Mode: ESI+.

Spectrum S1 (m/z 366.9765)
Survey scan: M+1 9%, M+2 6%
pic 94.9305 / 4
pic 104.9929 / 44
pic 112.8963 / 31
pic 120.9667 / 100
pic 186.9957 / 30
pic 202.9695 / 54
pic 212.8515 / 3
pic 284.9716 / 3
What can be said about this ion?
Likely salt cluster ion: C6H12O10PNa4+. Retention time: 17 s. Energy setting: 30.

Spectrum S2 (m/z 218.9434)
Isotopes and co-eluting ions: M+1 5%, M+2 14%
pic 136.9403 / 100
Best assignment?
Likely salt cluster ion: C2H6O6PNaK+. Retention time: 17 s. Energy setting: 30.

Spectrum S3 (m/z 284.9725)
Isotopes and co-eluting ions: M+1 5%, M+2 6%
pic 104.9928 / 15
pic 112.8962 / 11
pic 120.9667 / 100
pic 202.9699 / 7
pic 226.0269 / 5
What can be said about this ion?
Reads as inorganic or metal-containing ion. Retention time: 17 s. Energy setting: 30.

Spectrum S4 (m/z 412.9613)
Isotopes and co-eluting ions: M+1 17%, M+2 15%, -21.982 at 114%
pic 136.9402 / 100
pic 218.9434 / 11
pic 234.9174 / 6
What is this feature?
Reads as inorganic or metal-containing ion. Retention time: 17 s. Energy setting: 30.

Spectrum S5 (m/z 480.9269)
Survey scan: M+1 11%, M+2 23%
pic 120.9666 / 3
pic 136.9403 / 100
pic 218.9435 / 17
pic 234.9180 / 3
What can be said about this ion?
Reads as inorganic or metal-containing ion. Retention time: 17 s. Energy setting: 30.

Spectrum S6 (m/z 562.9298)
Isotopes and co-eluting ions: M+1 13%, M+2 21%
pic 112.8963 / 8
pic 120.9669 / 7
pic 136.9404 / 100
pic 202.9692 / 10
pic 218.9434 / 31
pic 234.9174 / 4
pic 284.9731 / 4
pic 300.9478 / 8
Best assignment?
Reads as inorganic or metal-containing ion. Retention time: 18 s. Energy setting: 30.

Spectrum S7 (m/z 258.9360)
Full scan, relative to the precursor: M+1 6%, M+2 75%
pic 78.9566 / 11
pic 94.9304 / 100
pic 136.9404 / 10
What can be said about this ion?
Likely salt cluster ion: C4H7O5Na2K2+. Retention time: 18 s. Energy setting: 30.

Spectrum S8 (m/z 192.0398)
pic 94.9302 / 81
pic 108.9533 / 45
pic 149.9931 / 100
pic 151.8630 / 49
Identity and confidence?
Tentative composition C4H12NNaO4P+. The spectrum may be mixed. Retention time: 18 s. Energy setting: 30.

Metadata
Species: Homo sapiens
MS platform: Thermo Q Exactive Orbitrap
Sample metadata: extract: methanol; material: whole blood; method: reversed-phase C18, positive mode; clinical group: healthy control; chromatography: Reversed phase; Phenomenex Kinetex C18 (30 x 2.1mm,1.7um); disease state: Healthy control
Title: Untargeted lipidomics characterization of blood samples from patients with maple syrup urine disease (MSUD) in comparison to healthy controls
Repository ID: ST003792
